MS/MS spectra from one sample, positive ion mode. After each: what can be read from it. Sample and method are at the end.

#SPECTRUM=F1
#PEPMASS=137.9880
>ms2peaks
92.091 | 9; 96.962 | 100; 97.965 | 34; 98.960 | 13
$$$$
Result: Likely inorganic or metal-containing ion. Eluted at 14.4 min. Energy setting: 15.

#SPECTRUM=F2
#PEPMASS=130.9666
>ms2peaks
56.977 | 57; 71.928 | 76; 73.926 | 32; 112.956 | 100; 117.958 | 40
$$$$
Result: Likely inorganic or metal-containing ion. A better scan would help confirm this. Eluted at 14.4 min. Energy setting: 15.

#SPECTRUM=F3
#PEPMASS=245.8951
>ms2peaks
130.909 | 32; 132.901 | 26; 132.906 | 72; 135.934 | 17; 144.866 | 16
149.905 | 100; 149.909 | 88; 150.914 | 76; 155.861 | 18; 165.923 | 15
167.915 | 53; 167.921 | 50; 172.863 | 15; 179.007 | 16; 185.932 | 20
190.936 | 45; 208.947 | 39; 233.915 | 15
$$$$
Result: Likely inorganic or metal-containing ion. Eluted at 14.5 min. Energy setting: 15.

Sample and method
Acquired on: Waters SYNAPT G2-S
